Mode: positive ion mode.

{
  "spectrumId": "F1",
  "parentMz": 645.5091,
  "peakList": [[411.3258,100,"C28H43O2+"],[412.3290,31],[337.2520,27,"C24H33O+"],[643.4553,20],[319.2419,14,"C24H31+"],[397.3103,13,"C27H41O2+"],[227.1418,11,"C16H19O+"],[355.2637,11],[159.1161,10,"C12H15+"],[211.1478,8,"C16H19+"],[213.1631,8,"C16H21+"],[199.1492,7],[227.1791,7,"C17H23+"],[209.1316,6,"C16H17+"],[338.2545,6],[245.1532,6,"C16H21O2+"],[413.3321,6],[398.3138,5],[229.1577,5,"C16H21O+"],[241.1951,5,"C18H25+"],[429.3384,4],[161.1317,4,"C12H17+"]]
}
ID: [M+H]+ of C40H68O6; probably CCCCCCC=CCCCCCCCC(=O)OC1CCC2(C)C(C1)CC(O)C1C2CC(O)C2(C)C(C(C)CCC(=O)O)CCC12 or a near isomer. Estimated probability 0.82. Eluted at 6.2 min.
Possible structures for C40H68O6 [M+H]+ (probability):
  CCCCCCC=CCCCCCCCC(=O)OC1CCC2(C)C(C1)CC(O)C1C2CC(O)C2(C)C(C(C)CCC(=O)O)CCC12 0.09
  C=CCCCCCCCCCC(=O)OC1CCC2(C)C(C1)CC(O)C1C2CC(O)C2(C)C(C(C)CCC(=O)OC(C)(C)C)CCC12 (in silico) 0.03
  other 0.88

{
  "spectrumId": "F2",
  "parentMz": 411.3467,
  "peakList": [[153.1270,100,"C10H17O+"],[171.1376,34,"C10H19O2+"],[157.1206,28],[163.1468,20,"C12H19+"],[213.1850,19,"C13H25O2+"],[181.1552,11],[237.1113,9],[154.1297,8],[158.1234,7],[229.1586,6],[147.1149,6],[172.1419,6],[164.1529,6],[149.1322,5,"C11H17+"],[295.1496,5],[182.1626,5],[293.1216,5],[169.0468,5]]
}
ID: Probably FA 15:1 ester of 3-hydroxydecanoic acid, C25H46O4, as [M+H]+. Estimated probability 0.75. Eluted at 6.3 min.

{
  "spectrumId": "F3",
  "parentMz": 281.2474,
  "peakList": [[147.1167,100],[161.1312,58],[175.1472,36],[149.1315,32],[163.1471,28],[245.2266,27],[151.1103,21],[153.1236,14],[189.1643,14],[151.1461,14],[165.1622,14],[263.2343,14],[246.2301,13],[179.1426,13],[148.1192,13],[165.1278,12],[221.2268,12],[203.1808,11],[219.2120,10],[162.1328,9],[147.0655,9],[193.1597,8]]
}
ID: Ion formula probably C18H33O2+. May be an in-source fragment. Eluted at 6.4 min.

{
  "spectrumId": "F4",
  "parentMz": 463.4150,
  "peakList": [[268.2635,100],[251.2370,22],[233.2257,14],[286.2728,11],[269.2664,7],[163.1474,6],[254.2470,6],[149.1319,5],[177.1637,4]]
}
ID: Ion formula probably C30H55O3+. A better scan would help confirm this. Much of the strong signal is not assigned to this ion. Eluted at 6.6 min.

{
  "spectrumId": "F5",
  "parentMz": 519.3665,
  "peakList": [[519.3651,100,"C29H52NaO6+ (precursor)"],[321.2036,18],[307.1888,11,"C18H27O4+"],[517.3754,10],[349.2355,5,"C21H33O4+"],[363.2485,4,"C20H36NaO4+"],[308.1952,2],[322.2027,2],[364.2508,2],[335.2175,2,"C18H32NaO4+"],[517.4323,2],[158.0594,1],[350.2410,1],[363.1710,1],[282.2787,1],[265.2492,1,"C16H34NaO+"],[177.1570,1],[221.1508,1,"C12H22NaO2+"],[342.3001,1],[293.1742,1,"C17H25O4+"],[300.2902,1],[193.1244,1]]
}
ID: Likely formula C29H52O6 ([M+Na]+, ion C29H52NaO6+). A better scan would help confirm this. Estimated probability 0.84. Eluted at 6.3 min.

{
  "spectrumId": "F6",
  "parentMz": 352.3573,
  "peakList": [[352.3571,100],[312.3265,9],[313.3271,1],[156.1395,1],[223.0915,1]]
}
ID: Ion formula C23H46NO+; adduct and structure open. Eluted at 6.4 min.

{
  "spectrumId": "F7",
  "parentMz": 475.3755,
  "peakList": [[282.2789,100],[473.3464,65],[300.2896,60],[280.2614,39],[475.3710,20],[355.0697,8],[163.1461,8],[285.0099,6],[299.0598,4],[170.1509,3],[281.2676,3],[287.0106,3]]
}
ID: Ion formula C28H52NaO4+; adduct and structure open. A better scan would help confirm this. Eluted at 6.7 min.

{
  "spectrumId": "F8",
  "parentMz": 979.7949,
  "peakList": [[501.3921,100,"C32H53O4+"],[502.3967,35],[547.3989,12,"C33H55O6+"],[493.3871,10,"C30H53O5+"],[507.4071,8],[503.4234,4,"C36H55O+"],[494.3920,4]]
}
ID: Ion formula probably C60H108NaO8+. Estimated probability 0.75. Eluted at 6.4 min.

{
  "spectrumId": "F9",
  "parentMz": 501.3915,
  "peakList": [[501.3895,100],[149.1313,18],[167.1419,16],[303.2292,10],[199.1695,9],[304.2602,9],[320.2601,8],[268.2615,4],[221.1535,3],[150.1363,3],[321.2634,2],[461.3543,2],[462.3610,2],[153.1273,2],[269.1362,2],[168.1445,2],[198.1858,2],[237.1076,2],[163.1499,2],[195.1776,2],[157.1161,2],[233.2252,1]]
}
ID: Small ions: 153.1273 C10H17O+, 149.1313 C11H17+. Eluted at 6.4 min.

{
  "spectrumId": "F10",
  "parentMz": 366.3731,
  "peakList": [[366.3729,100,"C24H48NO+ (precursor)"],[298.3098,7,"C19H40NO+ loss of C5H8"],[156.1388,5],[170.1531,4,"C10H20NO+"],[184.1698,4,"C11H22NO+"],[212.2014,4],[226.2171,3],[284.2950,3,"C18H38NO+ loss of C6H10"],[282.2791,3,"C18H36NO+ loss of C6H12"],[296.2938,3,"C19H38NO+ loss of C5H10"],[198.1842,3,"C12H24NO+"],[254.2458,2,"C16H32NO+"],[310.3091,2,"C20H40NO+ loss of C4H8"],[324.3229,2],[268.2638,2],[240.2310,2,"C15H30NO+"],[299.3159,1],[163.1501,1],[324.3616,1,"C22H46N+ loss of C2H2O"],[285.3028,1],[307.1455,1],[303.3075,1]]
}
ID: Likely formula C24H47NO ([M+H]+, ion C24H48NO+). Estimated probability 0.94. Eluted at 6.5 min.

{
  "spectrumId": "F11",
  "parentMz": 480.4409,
  "peakList": [[282.2789,100,"C18H36NO+"],[283.2818,22],[300.2894,14,"C18H38NO2+"],[268.2622,4,"C17H34NO+"],[247.2416,4,"C18H31+"],[170.1529,4],[212.1993,4],[265.2523,4],[184.1679,3]]
}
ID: Likely formula C30H57NO3 ([M+H]+, ion C30H58NO3+). Estimated probability 0.74. Eluted at 6.4 min.

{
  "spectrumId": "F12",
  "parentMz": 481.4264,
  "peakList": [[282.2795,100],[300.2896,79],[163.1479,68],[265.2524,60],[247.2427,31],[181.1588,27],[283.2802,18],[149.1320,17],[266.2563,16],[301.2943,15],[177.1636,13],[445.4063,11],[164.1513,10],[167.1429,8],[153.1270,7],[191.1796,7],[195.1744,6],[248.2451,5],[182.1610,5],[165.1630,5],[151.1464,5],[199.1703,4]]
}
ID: Ion formula C30H57O4+; adduct and structure open. Much of the strong signal is not assigned to this ion. Eluted at 6.6 min.

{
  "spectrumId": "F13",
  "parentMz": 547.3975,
  "peakList": [[547.3971,100,"C31H56NaO6+ (precursor)"],[349.2355,13,"C21H33O4+"],[391.2834,9,"C24H39O4+"],[545.4107,8],[405.2964,7,"C23H42NaO4+"],[377.2654,6,"C21H38NaO4+"],[335.2190,5,"C18H32NaO4+"],[363.2513,4,"C22H35O4+"],[236.1655,4],[461.3737,4],[350.2377,4],[244.2271,3],[361.3088,3,"C24H41O2+"],[406.3022,2],[479.3853,2],[163.1477,2,"C12H19+"],[287.2317,2],[433.3265,2,"C25H46NaO4+"],[269.2243,2,"C20H29+"],[392.2828,2],[320.2199,2],[475.3718,2]]
}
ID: Ion formula probably C31H56NaO6+. This ion alone may not settle the call. Estimated probability 0.89. Eluted at 6.3 min.

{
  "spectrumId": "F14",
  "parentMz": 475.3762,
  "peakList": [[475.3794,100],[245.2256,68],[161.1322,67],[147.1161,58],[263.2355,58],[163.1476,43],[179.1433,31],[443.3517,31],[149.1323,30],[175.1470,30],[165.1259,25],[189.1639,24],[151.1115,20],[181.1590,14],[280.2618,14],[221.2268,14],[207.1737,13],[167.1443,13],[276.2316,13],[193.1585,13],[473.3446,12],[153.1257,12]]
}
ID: Small ions: 163.1476 C12H19+, 161.1322 C12H17+, 151.1115 C10H15O+, 149.1323 C11H17+, 147.1161 C11H15+. Ranked ion formulas (unconfirmed): C30H51O4+ (69% of fragment height). Eluted at 6.2 min.

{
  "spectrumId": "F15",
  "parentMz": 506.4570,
  "peakList": [[308.2943,100,"C20H38NO+"],[503.4096,52],[504.4121,38],[310.3095,37,"C20H40NO+"],[309.2980,27],[311.3141,6],[184.1699,6,"C11H22NO+"],[156.1375,6,"C9H18NO+"],[328.3184,5,"C20H42NO2+"],[226.2163,4,"C14H28NO+"],[245.2254,4,"C18H29+"],[170.1540,4],[221.1514,3],[198.1858,3],[305.2455,3],[471.3775,3]]
}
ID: Likely formula C32H59NO3 ([M+H]+, ion C32H60NO3+). A better scan would help confirm this. Estimated probability 0.81. Eluted at 6.7 min.

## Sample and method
MS platform: maXis
Run type: standard
Method: LC-MS/MS, maXis Q-ToF, positive mode
Material: synthetic acyl ester mixture with fatty acid C12:1
Study: Synthetic mixtures of acyl esters
Keywords: acyl esters, lipid
MassIVE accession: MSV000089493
